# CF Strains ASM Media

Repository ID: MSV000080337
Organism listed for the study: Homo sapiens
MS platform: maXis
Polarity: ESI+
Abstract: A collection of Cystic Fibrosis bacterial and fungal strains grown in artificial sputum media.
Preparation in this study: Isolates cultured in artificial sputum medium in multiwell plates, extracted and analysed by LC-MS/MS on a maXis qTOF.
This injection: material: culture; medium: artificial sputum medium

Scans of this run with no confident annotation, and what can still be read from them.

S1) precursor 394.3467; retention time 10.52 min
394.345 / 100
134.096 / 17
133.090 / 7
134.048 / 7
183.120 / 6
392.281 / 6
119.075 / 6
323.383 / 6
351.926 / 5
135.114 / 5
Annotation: The ion is C28H44N+. A better scan would help confirm this.

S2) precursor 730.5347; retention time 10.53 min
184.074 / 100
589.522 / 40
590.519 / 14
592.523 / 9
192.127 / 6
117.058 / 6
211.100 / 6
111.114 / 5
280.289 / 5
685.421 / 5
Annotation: Main product ions: 589.522 C38H69O4+, 184.074 C5H15NO4P+. Ion formula probably C40H77NO8P+. Likely class: Glycerophospholipids. (p = 0.82)

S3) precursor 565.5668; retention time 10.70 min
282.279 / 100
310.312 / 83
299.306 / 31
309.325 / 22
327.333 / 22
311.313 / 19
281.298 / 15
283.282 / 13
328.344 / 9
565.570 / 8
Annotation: [M+H]+ of C36H72N2O2; probably N-[2-(hexadecanoylamino)ethyl]octadecanamide, CCCCCCCCCCCCCCCCCC(=O)NCCNC(=O)CCCCCCCCCCCCCCC or a near isomer. (p = 0.71).
Chance of each structure for C36H72N2O2 [M+H]+: N-[2-(hexadecanoylamino)ethyl]octadecanamide, CCCCCCCCCCCCCCCCCC(=O)NCCNC(=O)CCCCCCCCCCCCCCC, p=0.71 | not listed, p=0.29

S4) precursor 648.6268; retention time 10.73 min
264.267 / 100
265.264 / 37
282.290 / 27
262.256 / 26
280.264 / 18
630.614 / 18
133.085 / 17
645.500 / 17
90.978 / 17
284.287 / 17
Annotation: Mass differences fit H2O to 630.614. Main product ions: 630.614 C42H80NO2+, 280.264 C18H34NO+, 264.267 C18H34N+. Ion formula probably C42H82NO3+.

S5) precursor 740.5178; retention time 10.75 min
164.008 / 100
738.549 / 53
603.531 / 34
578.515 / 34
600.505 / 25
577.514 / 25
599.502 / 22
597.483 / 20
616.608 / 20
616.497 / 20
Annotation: Mass differences fit C2H8NO4P to 599.502. Ion formula probably C41H75NO8P+. A better scan would help confirm this.

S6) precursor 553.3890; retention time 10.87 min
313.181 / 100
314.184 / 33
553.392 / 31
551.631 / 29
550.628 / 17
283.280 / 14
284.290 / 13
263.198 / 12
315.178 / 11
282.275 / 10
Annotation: Ion formula probably C33H54NaO5+. A better scan would help confirm this.

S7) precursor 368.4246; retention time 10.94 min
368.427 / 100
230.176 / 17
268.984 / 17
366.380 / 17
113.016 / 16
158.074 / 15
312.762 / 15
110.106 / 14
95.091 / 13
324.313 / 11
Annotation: Ion formula probably C25H54N+. A better scan would help confirm this. Some main peaks are unassigned, so the spectrum may be mixed.

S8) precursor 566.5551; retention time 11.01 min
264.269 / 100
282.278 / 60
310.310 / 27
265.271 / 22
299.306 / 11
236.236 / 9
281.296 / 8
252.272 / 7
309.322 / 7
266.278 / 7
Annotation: Assigned ions: 310.310 C20H40NO+, 282.278 C18H36NO+, 264.269 C18H34N+, 236.236 C16H30N+. Tentatively the lipid Cer 36:1;O2 (C36H71NO3, [M+H]+). (p = 0.55)

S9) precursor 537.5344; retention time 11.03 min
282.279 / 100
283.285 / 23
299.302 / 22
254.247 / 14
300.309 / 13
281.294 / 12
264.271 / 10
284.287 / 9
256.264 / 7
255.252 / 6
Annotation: Fragments: 282.279 C18H36NO+, 254.247 C16H32NO+. Ion formula probably C34H69N2O2+. (p = 0.55).
Chance of each structure for C34H68N2O2 [M+H]+: N-[2-(hexadecanoylamino)ethyl]hexadecanamide, CCCCCCCCCCCCCCCC(=O)NCCNC(=O)CCCCCCCCCCCCCCC, p=0.20 | 2-hexyl-N-[2-(2-hexyldecanoylamino)ethyl]decanamide, CCCCCCCCC(CCCCCC)C(=O)NCCNC(=O)C(CCCCCC)CCCCCCCC, p=0.03 | not listed, p=0.77

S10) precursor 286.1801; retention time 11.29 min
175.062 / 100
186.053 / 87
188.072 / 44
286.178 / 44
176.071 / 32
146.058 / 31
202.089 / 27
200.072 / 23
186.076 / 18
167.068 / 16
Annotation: Peaks explained: 188.072 C11H10NO2+, 176.071 C10H10NO2+. Likely formula C18H23NO2 ([M+H]+, ion C18H24NO2+).

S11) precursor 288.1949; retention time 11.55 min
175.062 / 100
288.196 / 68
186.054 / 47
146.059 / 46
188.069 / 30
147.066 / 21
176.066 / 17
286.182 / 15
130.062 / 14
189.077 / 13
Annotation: The ion is C18H26NO2+.

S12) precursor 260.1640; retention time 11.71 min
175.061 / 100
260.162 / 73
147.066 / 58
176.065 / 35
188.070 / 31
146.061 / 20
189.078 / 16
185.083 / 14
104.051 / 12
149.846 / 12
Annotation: Peaks explained: 188.070 C11H10NO2+, 146.061 C9H8NO+. The ion is C16H22NO2+.

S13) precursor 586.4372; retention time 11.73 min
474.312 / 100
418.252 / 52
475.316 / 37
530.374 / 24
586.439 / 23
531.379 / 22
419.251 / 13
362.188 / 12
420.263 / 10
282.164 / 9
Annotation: Mass differences fit C4H8 to 530.374. Peaks explained: 530.374 C32H53NO3P+, 474.312 C28H45NO3P+, 418.252 C24H37NO3P+, 362.188 C20H29NO3P+. Likely formula C36H60NO3P ([M+H]+, ion C36H61NO3P+). Likely class: Benzene and substituted derivatives. (p = 0.78).
Chance of each structure for C36H60NO3P [M+H]+: CCCCN(CCCC)P(=O)(Oc1ccc(C(C)(C)C)cc1C(C)(C)C)Oc1ccc(C(C)(C)C)cc1C(C)(C)C (in silico), p=0.11 | CC(C)(C)c1cc(C(C)(C)C)c(OP(N)(=O)Oc2c(C(C)(C)C)cc(C(C)(C)C)cc2C(C)(C)C)c(C(C)(C)C)c1 (in silico), p=0.03 | not listed, p=0.86

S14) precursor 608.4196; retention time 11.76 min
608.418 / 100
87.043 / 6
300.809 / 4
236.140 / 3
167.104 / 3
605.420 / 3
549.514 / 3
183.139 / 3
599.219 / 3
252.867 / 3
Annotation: Ion formula probably C36H60NNaO3P+. This ion alone may not settle the call.

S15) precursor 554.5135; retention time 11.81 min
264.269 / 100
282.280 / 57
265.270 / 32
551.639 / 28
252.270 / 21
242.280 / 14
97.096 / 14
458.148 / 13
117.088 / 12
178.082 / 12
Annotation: Peaks explained: 282.280 C18H36NO+, 264.269 C18H34N+. Probably Cer 34:1;O3, C34H67NO4, as [M+H]+. Some main peaks are unassigned, so the spectrum may be mixed.

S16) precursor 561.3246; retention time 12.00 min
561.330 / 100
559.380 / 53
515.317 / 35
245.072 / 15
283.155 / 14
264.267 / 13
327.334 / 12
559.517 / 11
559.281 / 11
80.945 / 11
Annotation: Mass differences fit CH2O2 to 515.317. No confident formula. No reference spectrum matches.

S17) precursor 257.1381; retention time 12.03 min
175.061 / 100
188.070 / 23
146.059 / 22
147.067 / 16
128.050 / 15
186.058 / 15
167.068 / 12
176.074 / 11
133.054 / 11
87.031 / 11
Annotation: Fragments with one fitting formula: 128.050 C9H6N+. Tentative formulas, best first: C13H21O5+, score 0.18. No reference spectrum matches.

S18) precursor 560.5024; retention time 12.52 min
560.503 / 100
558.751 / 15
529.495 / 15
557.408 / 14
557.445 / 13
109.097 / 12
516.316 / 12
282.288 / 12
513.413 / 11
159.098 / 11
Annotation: The ion is C34H67NNaO3+. This ion alone may not settle the call.

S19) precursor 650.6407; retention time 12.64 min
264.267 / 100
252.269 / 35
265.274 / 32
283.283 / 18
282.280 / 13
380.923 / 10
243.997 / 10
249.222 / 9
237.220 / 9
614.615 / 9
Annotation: Peaks explained: 282.280 C18H36NO+, 264.267 C18H34N+, 252.269 C17H34N+, 249.222 C17H29O+. Tentatively the lipid Cer 42:1;O2 (C42H83NO3, [M+H]+). (p = 0.64)

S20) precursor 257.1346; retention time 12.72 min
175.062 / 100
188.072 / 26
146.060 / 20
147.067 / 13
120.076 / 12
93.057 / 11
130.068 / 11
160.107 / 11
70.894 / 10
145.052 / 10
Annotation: Fragments with one fitting formula: 160.107 C6H14N3O2+. No confident formula. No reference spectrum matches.

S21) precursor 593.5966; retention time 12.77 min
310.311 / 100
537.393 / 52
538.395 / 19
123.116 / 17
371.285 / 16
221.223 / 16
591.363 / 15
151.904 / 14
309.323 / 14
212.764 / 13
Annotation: Fragment formulas: 310.311 C20H40NO+, 123.116 C9H15+. Ion formula probably C38H77N2O2+. Some main peaks are unassigned, so the spectrum may be mixed.

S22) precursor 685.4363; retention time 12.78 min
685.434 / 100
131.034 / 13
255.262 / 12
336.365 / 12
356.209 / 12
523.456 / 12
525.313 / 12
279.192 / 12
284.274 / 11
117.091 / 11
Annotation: The ion is C42H63NaO4P+. This ion alone may not settle the call.

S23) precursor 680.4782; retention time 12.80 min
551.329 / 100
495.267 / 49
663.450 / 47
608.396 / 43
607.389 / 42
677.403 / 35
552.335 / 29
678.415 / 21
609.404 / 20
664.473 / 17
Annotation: Mass differences fit NH3 to 663.450. Assigned ions: 551.329 C34H48O4P+, 495.267 C30H40O4P+. [M+NH4]+ of C42H63O4P; a weak lead is Tris(2,4-di-tert-butylphenyl)phosphate, CC(C)(C)c1ccc(OP(=O)(Oc2ccc(C(C)(C)C)cc2C(C)(C)C)Oc2ccc(C(C)(C)C)cc2C(C)(C)C)c(C(C)(C)C)c1 or something close to it. (p = 0.57).
Chance of each structure for C42H63O4P [M+NH4]+: Tris(2,4-di-tert-butylphenyl)phosphate, CC(C)(C)c1ccc(OP(=O)(Oc2ccc(C(C)(C)C)cc2C(C)(C)C)Oc2ccc(C(C)(C)C)cc2C(C)(C)C)c(C(C)(C)C)c1, p=0.43 | not listed, p=0.57

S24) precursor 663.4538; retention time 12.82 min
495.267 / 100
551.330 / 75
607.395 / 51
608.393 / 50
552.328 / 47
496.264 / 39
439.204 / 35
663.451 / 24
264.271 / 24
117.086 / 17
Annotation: Mass differences fit C4H8 to 607.395. [M+H]+ of C42H63O4P; best candidate, uncertain: Tris(2,4-di-tert-butylphenyl)phosphate, CC(C)(C)c1ccc(OP(=O)(Oc2ccc(C(C)(C)C)cc2C(C)(C)C)Oc2ccc(C(C)(C)C)cc2C(C)(C)C)c(C(C)(C)C)c1. (p = 0.54).
Chance of each structure for C42H63O4P [M+H]+: Tris(2,4-di-tert-butylphenyl)phosphate, CC(C)(C)c1ccc(OP(=O)(Oc2ccc(C(C)(C)C)cc2C(C)(C)C)Oc2ccc(C(C)(C)C)cc2C(C)(C)C)c(C(C)(C)C)c1, p=0.54 | tris(2,6-ditert-butylphenyl) phosphate, CC(C)(C)c1cccc(C(C)(C)C)c1OP(=O)(Oc1c(C(C)(C)C)cccc1C(C)(C)C)Oc1c(C(C)(C)C)cccc1C(C)(C)C, p=0.09 | tris(2,5-ditert-butylphenyl) phosphate, CC(C)(C)c1ccc(C(C)(C)C)c(OP(=O)(Oc2cc(C(C)(C)C)ccc2C(C)(C)C)Oc2cc(C(C)(C)C)ccc2C(C)(C)C)c1, p=0.03 | not listed, p=0.34

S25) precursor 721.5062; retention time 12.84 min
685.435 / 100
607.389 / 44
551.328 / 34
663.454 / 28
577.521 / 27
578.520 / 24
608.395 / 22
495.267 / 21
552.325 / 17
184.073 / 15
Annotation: Ion formula probably C44H70N2O4P+. This ion alone may not settle the call. (p = 0.75)

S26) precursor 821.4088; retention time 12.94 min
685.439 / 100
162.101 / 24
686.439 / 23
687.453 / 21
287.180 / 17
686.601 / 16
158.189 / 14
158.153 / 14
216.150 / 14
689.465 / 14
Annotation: No confident formula. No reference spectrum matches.

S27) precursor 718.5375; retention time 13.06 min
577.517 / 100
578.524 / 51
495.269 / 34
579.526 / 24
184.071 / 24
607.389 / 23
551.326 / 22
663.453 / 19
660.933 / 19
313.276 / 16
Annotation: Mass differences fit C2H8NO4P to 577.517. Fragment formulas: 578.524 C33H73NO4P+, 577.517 C37H69O4+. The ion is C39H77NO8P+.
